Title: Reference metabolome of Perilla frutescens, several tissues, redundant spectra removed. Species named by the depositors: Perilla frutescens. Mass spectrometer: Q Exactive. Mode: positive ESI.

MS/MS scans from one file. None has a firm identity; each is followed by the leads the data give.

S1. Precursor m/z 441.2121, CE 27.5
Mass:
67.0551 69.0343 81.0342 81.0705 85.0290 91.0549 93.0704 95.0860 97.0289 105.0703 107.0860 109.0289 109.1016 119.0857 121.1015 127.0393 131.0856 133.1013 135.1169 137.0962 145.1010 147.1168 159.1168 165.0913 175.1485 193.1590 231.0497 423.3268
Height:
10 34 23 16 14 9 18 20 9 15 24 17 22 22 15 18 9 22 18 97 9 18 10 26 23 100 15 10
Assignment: Likely formula C22H32O9 ([M+H]+, ion C22H33O9+).
Peaks:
- m/z 231.0497 C9H11O7+
- m/z 193.1590 C13H21O+
- m/z 175.1485 C13H19+
- m/z 165.0913 C10H13O2+
- m/z 159.1168 C12H15+
- m/z 147.1168 C11H15+
- m/z 145.1010 C11H13+
- m/z 137.0962 C9H13O+
- m/z 135.1169 C10H15+
- m/z 133.1013 C10H13+
- m/z 131.0856 C10H11+
- m/z 127.0393 C6H7O3+
- m/z 121.1015 C9H13+
- m/z 119.0857 C9H11+
- m/z 109.1016 C8H13+
- m/z 109.0289 C6H5O2+
- m/z 107.0860 C8H11+
- m/z 105.0703 C8H9+
- m/z 97.0289 C5H5O2+
- m/z 95.0860 C7H11+
- m/z 93.0704 C7H9+
- m/z 91.0549 C7H7+
- m/z 85.0290 C4H5O2+
- m/z 81.0705 C6H9+
- m/z 81.0342 C5H5O+
- m/z 69.0343 C4H5O+
- m/z 67.0551 C5H7+

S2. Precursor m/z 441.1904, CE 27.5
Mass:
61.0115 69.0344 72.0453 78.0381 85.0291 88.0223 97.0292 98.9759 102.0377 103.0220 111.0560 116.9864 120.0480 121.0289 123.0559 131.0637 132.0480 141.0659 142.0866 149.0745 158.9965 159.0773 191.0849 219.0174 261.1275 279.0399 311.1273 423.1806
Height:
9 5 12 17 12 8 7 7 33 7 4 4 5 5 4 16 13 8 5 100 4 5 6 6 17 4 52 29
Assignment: Neutral losses: H2O to 423.1806, C6H12O6 to 261.1275. Small ions: 141.0659 C6H9N2O2+. Formula candidates: C17H33N2O9S+, score 0.21. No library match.

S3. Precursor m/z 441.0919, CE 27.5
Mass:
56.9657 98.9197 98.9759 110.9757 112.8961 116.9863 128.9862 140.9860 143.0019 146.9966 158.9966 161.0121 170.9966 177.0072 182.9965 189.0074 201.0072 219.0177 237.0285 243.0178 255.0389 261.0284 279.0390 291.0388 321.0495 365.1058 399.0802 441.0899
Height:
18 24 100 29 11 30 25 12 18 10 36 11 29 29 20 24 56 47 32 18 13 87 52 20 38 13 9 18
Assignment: Likely metal adduct ion.

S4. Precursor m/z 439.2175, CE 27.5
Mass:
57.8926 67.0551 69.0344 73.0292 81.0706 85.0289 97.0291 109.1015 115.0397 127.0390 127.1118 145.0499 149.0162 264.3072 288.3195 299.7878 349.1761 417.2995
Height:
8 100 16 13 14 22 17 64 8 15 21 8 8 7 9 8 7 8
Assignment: Likely formula C19H34O11 ([M+H]+, ion C19H35O11+).
Peaks:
- m/z 145.0499 C6H9O4+
- m/z 127.1118 C8H15O+
- m/z 127.0390 C6H7O3+
- m/z 115.0397 C5H7O3+
- m/z 109.1015 C8H13+
- m/z 97.0291 C5H5O2+
- m/z 85.0289 C4H5O2+
- m/z 81.0706 C6H9+
- m/z 73.0292 C3H5O2+
- m/z 69.0344 C4H5O+
- m/z 67.0551 C5H7+

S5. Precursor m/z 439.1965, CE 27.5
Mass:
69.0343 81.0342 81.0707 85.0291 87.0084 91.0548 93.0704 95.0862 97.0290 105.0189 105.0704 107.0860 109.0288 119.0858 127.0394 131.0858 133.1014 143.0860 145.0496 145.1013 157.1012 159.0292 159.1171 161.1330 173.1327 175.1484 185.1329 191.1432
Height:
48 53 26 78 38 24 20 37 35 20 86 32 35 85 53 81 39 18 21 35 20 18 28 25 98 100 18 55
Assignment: Small ions: 173.1327 C13H17+, 161.1330 C12H17+, 159.1171 C12H15+, 159.0292 C6H7O5+, 157.1012 C12H13+, 145.1013 C11H13+, 145.0496 C6H9O4+, 143.0860 C11H11+, 133.1014 C10H13+, 131.0858 C10H11+, 127.0394 C6H7O3+, 119.0858 C9H11+, 109.0288 C6H5O2+, 107.0860 C8H11+, 105.0704 C8H9+, 105.0189 C3H5O4+, 97.0290 C5H5O2+, 95.0862 C7H11+, 93.0704 C7H9+, 91.0548 C7H7+, 87.0084 C3H3O3+, 85.0291 C4H5O2+, 81.0342 C5H5O+. Commonly read as 91.0548 (benzyl or tropylium), though other structures fit. Formula: undetermined. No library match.

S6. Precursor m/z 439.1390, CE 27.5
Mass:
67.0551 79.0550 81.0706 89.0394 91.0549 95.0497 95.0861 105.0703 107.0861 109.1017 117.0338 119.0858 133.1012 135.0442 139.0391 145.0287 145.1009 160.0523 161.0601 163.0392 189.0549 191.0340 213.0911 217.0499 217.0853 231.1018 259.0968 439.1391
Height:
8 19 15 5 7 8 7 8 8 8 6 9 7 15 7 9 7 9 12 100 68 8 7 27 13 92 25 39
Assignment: Likely formula C24H22O8 ([M+H]+, ion C24H23O8+).
Peaks:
- m/z 439.1391 C24H23O8+ (precursor)
- m/z 259.0968 C15H15O4+
- m/z 231.1018 C14H15O3+
- m/z 217.0499 C12H9O4+
- m/z 213.0911 C14H13O2+
- m/z 191.0340 C10H7O4+
- m/z 189.0549 C11H9O3+
- m/z 163.0392 C9H7O3+
- m/z 161.0601 C10H9O2+
- m/z 145.1009 C11H13+
- m/z 145.0287 C9H5O2+
- m/z 139.0391 C7H7O3+
- m/z 135.0442 C8H7O2+
- m/z 133.1012 C10H13+
- m/z 119.0858 C9H11+
- m/z 117.0338 C8H5O+
- m/z 109.1017 C8H13+
- m/z 107.0861 C8H11+
- m/z 105.0703 C8H9+
- m/z 95.0861 C7H11+
- m/z 95.0497 C6H7O+
- m/z 91.0549 C7H7+
- m/z 89.0394 C7H5+
- m/z 81.0706 C6H9+
- m/z 79.0550 C6H7+
- m/z 67.0551 C5H7+

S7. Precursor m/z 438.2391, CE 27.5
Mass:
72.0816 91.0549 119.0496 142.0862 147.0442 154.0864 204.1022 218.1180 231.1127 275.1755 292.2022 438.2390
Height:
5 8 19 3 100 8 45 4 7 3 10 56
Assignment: [M+H]+ of C25H31N3O4; best candidate, uncertain: Dicoumaroyl Spermidine, O=C(C=Cc1ccc(O)cc1)NCCCCNCCCNC(=O)C=Cc1ccc(O)cc1.
Peaks:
- m/z 438.2390 C25H32N3O4+ (precursor)
- m/z 292.2022 C16H26N3O2+
- m/z 231.1127 C13H15N2O2+
- m/z 218.1180 C13H16NO2+
- m/z 204.1022 C12H14NO2+
- m/z 154.0864 C8H12NO2+
- m/z 147.0442 C9H7O2+
- m/z 119.0496 C8H7O+
- m/z 91.0549 C7H7+
- m/z 72.0816 C4H10N+
Structure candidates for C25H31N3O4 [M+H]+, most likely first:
- Dicoumaroyl Spermidine, O=C(C=Cc1ccc(O)cc1)NCCCCNCCCNC(=O)C=Cc1ccc(O)cc1 (0.51)
- O=C1CC(c2ccc(O)cc2)NCCCN(C(=O)C=Cc2ccc(O)cc2)CCCCN1 (0.09)
- O=C1CC(c2ccc(O)cc2)NCCCCN(C(=O)C=Cc2ccc(O)cc2)CCCN1 (in silico) (0.03)
- something else (0.37)

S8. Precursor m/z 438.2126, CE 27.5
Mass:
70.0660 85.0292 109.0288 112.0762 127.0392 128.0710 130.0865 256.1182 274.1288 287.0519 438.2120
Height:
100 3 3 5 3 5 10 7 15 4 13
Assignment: Tentative composition C22H32NO8+.
Peaks:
- m/z 438.2120 C22H32NO8+ (precursor)
- m/z 274.1288 C12H20NO6+
- m/z 256.1182 C12H18NO5+
- m/z 130.0865 C6H12NO2+
- m/z 128.0710 C6H10NO2+
- m/z 112.0762 C6H10NO+
- m/z 70.0660 C4H8N+

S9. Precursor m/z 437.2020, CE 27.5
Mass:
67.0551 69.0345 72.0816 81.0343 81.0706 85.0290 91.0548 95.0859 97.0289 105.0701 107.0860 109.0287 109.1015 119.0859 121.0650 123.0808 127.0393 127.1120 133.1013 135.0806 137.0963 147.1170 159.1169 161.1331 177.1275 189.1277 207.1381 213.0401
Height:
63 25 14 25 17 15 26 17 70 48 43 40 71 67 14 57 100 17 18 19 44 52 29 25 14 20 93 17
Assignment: Small ions: 161.1331 C12H17+, 159.1169 C12H15+, 147.1170 C11H15+, 137.0963 C9H13O+, 135.0806 C9H11O+, 133.1013 C10H13+, 127.1120 C8H15O+, 127.0393 C6H7O3+, 123.0808 C8H11O+, 121.0650 C8H9O+, 119.0859 C9H11+, 109.1015 C8H13+, 109.0287 C6H5O2+, 107.0860 C8H11+, 105.0701 C8H9+, 97.0289 C5H5O2+, 95.0859 C7H11+, 91.0548 C7H7+, 85.0290 C4H5O2+, 81.0706 C6H9+. Commonly read as 91.0548 (benzyl or tropylium), though other structures fit. Formula: undetermined. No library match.

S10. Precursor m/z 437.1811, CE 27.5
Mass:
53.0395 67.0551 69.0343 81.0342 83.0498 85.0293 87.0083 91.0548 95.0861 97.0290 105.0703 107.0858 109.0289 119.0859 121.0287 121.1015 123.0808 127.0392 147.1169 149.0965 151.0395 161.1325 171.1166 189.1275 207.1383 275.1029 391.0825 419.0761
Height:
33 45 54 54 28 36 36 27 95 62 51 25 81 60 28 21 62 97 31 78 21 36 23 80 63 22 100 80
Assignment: Small ions: 161.1325 C12H17+, 149.0965 C10H13O+, 147.1169 C11H15+, 127.0392 C6H7O3+, 123.0808 C8H11O+, 121.1015 C9H13+, 119.0859 C9H11+, 109.0289 C6H5O2+, 107.0858 C8H11+, 105.0703 C8H9+, 97.0290 C5H5O2+, 95.0861 C7H11+, 91.0548 C7H7+, 87.0083 C3H3O3+, 83.0498 C5H7O+. Commonly read as 91.0548 (benzyl or tropylium), though other structures fit. Formula: undetermined. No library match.

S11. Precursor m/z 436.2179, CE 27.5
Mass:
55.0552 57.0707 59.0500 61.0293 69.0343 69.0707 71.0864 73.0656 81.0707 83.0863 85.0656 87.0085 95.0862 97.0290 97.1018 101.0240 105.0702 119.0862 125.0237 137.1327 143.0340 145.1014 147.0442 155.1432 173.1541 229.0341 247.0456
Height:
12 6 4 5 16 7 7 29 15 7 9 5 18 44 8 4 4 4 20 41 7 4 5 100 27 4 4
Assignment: Tentative composition C19H34NO10+.
Peaks:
- m/z 247.0456 C9H11O8+
- m/z 173.1541 C10H21O2+
- m/z 155.1432 C10H19O+
- m/z 147.0442 C9H7O2+
- m/z 145.1014 C11H13+
- m/z 143.0340 C6H7O4+
- m/z 137.1327 C10H17+
- m/z 125.0237 C6H5O3+
- m/z 101.0240 C4H5O3+
- m/z 97.1018 C7H13+
- m/z 97.0290 C5H5O2+
- m/z 95.0862 C7H11+
- m/z 87.0085 C3H3O3+
- m/z 85.0656 C5H9O+
- m/z 83.0863 C6H11+
- m/z 81.0707 C6H9+
- m/z 73.0656 C4H9O+
- m/z 71.0864 C5H11+
- m/z 69.0707 C5H9+
- m/z 69.0343 C4H5O+
- m/z 61.0293 C2H5O2+
- m/z 59.0500 C3H7O+
- m/z 57.0707 C4H9+
- m/z 55.0552 C4H7+

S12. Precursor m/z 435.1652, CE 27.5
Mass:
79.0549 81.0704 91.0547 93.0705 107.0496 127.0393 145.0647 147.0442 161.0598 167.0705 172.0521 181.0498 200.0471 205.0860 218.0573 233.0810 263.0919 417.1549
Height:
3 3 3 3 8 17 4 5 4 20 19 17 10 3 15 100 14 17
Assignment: Tentatively Ciwujiatone, COc1cc(C(=O)C2COC(c3cc(OC)c(O)c(OC)c3)C2CO)cc(OC)c1O or a related isomer (C22H26O9, [M+H]+).
Peaks:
- m/z 417.1549 C22H25O8+ (loss of H2O)
- m/z 263.0919 C14H15O5+
- m/z 233.0810 C13H13O4+
- m/z 218.0573 C12H10O4+•
- m/z 181.0498 C9H9O4+
- m/z 172.0521 C11H8O2+•
- m/z 167.0705 C9H11O3+
- m/z 161.0598 C10H9O2+
- m/z 147.0442 C9H7O2+
- m/z 127.0393 C6H7O3+
- m/z 107.0496 C7H7O+
Structure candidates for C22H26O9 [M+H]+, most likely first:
- Ciwujiatone, COc1cc(C(=O)C2COC(c3cc(OC)c(O)c(OC)c3)C2CO)cc(OC)c1O (0.41)
- something else (0.59)

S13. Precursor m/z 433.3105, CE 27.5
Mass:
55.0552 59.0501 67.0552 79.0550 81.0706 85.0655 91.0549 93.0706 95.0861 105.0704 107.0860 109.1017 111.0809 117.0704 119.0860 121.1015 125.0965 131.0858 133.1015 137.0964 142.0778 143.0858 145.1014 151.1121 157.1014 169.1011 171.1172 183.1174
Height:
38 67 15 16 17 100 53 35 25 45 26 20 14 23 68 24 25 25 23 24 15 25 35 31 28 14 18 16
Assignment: Tentative composition C30H41O2+. Likely class: Prenol lipids.
Peaks:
- m/z 183.1174 C14H15+
- m/z 171.1172 C13H15+
- m/z 169.1011 C13H13+
- m/z 157.1014 C12H13+
- m/z 151.1121 C10H15O+
- m/z 145.1014 C11H13+
- m/z 143.0858 C11H11+
- m/z 142.0778 C11H10+•
- m/z 137.0964 C9H13O+
- m/z 133.1015 C10H13+
- m/z 131.0858 C10H11+
- m/z 125.0965 C8H13O+
- m/z 121.1015 C9H13+
- m/z 119.0860 C9H11+
- m/z 117.0704 C9H9+
- m/z 111.0809 C7H11O+
- m/z 109.1017 C8H13+
- m/z 107.0860 C8H11+
- m/z 105.0704 C8H9+
- m/z 95.0861 C7H11+
- m/z 93.0706 C7H9+
- m/z 91.0549 C7H7+
- m/z 85.0655 C5H9O+
- m/z 81.0706 C6H9+
- m/z 79.0550 C6H7+
- m/z 67.0552 C5H7+
- m/z 59.0501 C3H7O+
- m/z 55.0552 C4H7+
Structure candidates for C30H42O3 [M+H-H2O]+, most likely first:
- CC(C=CC=C(C)C=CC1=C(C)CC(O)CC1(C)C)=CC=CC=C(C)C=CC(=O)C(C)(C)O (0.06)
- CC(C=CC=C(C)C=CC12OC1(C)CC(O)CC2(C)C)=CC=CC=C(C)C=CC=C(C)CO (in silico) (0.05)
- something else (0.89)

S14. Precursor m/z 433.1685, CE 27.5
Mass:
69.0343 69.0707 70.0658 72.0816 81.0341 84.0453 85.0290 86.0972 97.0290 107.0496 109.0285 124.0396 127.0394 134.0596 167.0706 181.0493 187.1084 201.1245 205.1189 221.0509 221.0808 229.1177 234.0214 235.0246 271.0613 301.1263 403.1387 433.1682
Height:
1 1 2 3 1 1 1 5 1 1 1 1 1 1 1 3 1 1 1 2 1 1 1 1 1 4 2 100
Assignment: Neutral losses: C5H8O4 to 301.1263. Small ions: 167.0706 C9H11O3+, 127.0394 C6H7O3+, 124.0396 C6H6NO2+, 109.0285 C6H5O2+, 107.0496 C7H7O+, 97.0290 C5H5O2+, 85.0290 C4H5O2+, 81.0341 C5H5O+, 70.0658 C4H8N+. Commonly read as 70.0658 (proline immonium), though other structures fit. Formula: undetermined. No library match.

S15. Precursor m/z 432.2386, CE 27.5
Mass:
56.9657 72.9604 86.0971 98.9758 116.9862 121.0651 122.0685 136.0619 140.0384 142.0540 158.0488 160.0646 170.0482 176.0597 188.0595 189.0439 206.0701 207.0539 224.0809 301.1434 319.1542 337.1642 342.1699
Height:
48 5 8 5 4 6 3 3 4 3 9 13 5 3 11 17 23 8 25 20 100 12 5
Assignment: Small ions: 121.0651 C8H9O+, 86.0971 C5H12N+. Formula: undetermined. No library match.
